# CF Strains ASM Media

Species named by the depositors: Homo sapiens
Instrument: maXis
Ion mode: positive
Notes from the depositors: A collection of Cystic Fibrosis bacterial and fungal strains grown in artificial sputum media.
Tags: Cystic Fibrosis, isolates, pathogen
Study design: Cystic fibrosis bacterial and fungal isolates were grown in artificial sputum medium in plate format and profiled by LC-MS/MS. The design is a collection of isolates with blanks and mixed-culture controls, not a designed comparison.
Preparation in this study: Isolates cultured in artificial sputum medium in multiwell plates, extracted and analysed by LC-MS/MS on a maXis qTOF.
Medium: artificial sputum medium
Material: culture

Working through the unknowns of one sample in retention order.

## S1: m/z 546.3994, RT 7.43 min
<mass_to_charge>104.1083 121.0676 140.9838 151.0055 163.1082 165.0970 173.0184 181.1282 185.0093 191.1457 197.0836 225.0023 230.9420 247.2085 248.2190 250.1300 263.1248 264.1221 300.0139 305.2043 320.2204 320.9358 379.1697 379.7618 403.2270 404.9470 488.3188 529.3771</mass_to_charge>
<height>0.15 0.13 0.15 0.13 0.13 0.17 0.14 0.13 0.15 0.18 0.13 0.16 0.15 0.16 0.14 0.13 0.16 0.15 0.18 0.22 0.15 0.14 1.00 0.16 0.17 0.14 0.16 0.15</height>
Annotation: Ion formula probably C29H56NO8+. This spectrum alone may not be enough to confirm it. Some main peaks are unassigned, so the spectrum may be mixed.

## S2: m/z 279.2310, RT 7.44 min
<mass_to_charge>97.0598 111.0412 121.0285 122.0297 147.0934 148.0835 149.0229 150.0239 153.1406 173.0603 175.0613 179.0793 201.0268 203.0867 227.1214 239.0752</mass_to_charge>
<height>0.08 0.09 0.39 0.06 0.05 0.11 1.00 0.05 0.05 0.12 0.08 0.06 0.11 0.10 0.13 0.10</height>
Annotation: Ion formula probably C16H32NaO2+. This ion alone may not settle the call. Some main peaks are unassigned, so the spectrum may be mixed.

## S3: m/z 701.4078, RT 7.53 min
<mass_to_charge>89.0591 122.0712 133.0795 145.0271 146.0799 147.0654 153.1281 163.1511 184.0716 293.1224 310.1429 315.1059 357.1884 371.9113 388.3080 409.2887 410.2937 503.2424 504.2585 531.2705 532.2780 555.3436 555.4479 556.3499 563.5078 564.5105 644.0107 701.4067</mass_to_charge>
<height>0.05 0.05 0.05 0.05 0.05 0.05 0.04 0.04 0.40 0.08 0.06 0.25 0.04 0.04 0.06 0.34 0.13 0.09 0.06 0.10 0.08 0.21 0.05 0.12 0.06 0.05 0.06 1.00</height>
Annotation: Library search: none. No confident formula. Fragments with one fitting formula: 146.0799 C6H12NO3+, 89.0591 C4H9O2+.

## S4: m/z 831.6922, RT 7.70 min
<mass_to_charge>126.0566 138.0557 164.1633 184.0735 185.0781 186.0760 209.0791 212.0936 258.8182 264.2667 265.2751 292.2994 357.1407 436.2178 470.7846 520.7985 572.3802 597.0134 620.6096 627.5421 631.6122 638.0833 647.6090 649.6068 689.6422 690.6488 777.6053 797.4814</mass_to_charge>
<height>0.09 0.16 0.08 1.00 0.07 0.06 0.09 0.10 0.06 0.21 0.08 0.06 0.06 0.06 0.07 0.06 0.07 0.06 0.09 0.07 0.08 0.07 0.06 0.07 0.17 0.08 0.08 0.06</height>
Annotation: Ion formula probably C47H96N2O7P+.

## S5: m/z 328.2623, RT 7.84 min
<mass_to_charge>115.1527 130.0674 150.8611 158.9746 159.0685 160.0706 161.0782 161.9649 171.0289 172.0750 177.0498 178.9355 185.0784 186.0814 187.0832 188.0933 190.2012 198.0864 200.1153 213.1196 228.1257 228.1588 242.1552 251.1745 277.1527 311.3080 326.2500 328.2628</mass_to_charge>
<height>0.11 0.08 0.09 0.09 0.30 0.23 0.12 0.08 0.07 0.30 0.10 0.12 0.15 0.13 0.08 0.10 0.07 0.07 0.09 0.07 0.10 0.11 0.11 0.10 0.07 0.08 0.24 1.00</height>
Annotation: Composition C22H34NO+; not identified further. This scan alone may not settle the call.

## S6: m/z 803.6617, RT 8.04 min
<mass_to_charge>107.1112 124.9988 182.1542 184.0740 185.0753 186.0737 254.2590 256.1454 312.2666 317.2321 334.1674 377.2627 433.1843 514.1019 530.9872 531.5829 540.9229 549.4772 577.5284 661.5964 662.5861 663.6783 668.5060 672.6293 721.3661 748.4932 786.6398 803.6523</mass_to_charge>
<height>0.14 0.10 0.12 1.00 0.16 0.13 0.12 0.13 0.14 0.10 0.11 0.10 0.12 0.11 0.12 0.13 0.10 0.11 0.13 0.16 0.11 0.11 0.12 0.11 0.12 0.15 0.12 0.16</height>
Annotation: C45H92N2O7P+; most likely C45H91N2O7P as [M+H]+. No structure assigned.

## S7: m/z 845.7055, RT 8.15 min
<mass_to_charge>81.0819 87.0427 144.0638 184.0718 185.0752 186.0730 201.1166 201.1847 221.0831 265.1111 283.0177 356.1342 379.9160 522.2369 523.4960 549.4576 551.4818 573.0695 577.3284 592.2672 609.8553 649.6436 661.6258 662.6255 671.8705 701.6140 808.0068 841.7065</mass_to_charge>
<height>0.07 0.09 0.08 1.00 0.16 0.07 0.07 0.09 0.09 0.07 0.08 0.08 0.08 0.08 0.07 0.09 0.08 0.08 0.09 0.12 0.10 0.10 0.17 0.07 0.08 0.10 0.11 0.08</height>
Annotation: Tentatively the lipid PC O-40:2 (C48H94NO7P, [M+NH4]+). This scan alone may not settle the call.

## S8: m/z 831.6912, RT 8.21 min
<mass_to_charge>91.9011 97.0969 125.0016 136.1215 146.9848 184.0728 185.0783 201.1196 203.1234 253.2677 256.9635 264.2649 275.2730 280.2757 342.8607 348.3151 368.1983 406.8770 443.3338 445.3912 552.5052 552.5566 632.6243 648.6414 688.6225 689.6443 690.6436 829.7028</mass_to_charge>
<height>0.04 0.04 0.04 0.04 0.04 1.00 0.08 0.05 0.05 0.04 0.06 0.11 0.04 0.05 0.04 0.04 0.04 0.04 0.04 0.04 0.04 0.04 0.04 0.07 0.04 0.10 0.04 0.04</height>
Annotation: Ion formula probably C47H96N2O7P+. This scan alone may not settle the call.

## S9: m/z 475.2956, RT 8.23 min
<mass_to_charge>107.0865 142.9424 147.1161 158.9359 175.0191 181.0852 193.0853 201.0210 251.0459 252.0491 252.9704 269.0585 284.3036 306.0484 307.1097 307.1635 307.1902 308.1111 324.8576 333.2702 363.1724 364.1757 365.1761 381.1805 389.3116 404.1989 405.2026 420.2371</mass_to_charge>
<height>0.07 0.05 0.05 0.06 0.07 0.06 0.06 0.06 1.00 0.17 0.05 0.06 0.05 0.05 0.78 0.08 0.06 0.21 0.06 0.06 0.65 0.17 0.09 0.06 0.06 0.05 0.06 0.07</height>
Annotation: [M+H]+ of C28H43O4P; best candidate, uncertain: bis(2,4-ditert-butylphenyl) hydrogen phosphate, CC(C)(C)c1ccc(OP(=O)(O)Oc2ccc(C(C)(C)C)cc2C(C)(C)C)c(C(C)(C)C)c1. Likely class: Organic phosphoric acids and derivatives.
Structure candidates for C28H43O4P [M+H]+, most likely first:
- bis(2,4-ditert-butylphenyl) hydrogen phosphate, CC(C)(C)c1ccc(OP(=O)(O)Oc2ccc(C(C)(C)C)cc2C(C)(C)C)c(C(C)(C)C)c1 (0.66)
- none of these (0.34)

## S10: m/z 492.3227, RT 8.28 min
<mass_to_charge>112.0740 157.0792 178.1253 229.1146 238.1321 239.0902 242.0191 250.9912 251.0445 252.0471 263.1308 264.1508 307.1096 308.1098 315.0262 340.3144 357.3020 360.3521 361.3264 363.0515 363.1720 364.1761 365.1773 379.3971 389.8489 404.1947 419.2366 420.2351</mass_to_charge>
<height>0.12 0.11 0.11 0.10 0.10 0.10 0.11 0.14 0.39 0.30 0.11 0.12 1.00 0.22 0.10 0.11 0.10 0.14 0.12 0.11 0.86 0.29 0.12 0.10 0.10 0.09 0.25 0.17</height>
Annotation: Ion formula probably C30H42N3O3+. This scan alone may not settle the call.

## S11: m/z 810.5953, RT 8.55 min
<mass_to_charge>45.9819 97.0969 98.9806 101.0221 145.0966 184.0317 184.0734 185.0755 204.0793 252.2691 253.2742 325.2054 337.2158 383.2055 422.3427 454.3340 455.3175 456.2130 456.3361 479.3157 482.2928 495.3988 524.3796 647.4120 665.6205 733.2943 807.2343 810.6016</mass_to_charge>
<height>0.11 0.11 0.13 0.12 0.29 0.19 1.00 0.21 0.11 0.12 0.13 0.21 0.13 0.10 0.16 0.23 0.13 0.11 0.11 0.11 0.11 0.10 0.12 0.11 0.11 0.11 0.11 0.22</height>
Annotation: C46H85NO8P+; most likely C46H84NO8P as [M+H]+. No structure assigned. Likely class: Glycerophospholipids. This scan alone may not settle the call.

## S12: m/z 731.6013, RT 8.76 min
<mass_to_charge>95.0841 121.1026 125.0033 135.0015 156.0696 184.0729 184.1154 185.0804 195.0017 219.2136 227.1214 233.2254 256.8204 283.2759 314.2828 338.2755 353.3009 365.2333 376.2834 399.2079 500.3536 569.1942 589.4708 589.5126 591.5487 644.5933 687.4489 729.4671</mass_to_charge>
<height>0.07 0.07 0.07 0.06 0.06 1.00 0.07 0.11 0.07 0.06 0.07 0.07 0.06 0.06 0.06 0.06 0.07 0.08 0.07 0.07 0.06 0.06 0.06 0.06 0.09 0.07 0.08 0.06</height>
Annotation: Ion formula probably C41H84N2O6P+.

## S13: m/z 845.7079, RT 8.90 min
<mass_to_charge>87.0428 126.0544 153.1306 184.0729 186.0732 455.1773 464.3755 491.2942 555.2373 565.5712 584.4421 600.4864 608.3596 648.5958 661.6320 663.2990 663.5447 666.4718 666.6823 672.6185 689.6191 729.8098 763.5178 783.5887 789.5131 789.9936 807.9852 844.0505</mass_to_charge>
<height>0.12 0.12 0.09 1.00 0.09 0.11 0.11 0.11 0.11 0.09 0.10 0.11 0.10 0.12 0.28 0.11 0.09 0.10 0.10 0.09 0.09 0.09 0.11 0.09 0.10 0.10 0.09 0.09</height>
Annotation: Assigned ions: 648.5958 C41H78NO4+, 184.0729 C5H15NO4P+, 126.0544 C6H8NO2+, 87.0428 C4H7O2+. Tentatively the lipid PC O-40:2 (C48H94NO7P, [M+NH4]+).

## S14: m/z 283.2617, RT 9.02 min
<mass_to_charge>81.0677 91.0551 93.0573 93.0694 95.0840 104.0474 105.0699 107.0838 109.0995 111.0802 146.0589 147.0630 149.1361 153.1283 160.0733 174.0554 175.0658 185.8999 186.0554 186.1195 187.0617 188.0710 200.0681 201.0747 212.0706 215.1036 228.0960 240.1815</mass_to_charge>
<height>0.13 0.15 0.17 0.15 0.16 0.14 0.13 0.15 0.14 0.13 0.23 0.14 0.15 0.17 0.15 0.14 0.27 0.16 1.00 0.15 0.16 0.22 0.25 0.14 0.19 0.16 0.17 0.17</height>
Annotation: Ion formula probably C18H35O2+. This scan alone may not settle the call. Some main peaks are unassigned, so the spectrum may be mixed.

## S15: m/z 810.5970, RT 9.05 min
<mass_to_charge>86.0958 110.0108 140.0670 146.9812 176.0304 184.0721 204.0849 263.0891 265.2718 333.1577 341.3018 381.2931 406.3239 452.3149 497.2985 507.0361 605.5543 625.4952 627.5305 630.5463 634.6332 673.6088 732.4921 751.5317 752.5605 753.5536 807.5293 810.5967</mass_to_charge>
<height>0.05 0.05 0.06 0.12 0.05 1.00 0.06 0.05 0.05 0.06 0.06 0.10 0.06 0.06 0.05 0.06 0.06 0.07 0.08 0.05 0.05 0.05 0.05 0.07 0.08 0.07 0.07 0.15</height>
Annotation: Assigned ions: 752.5605 C43H79NO7P+, 184.0721 C5H15NO4P+. C46H85NO8P+; most likely C46H84NO8P as [M+H]+. No structure assigned. Likely class: Glycerophospholipids.
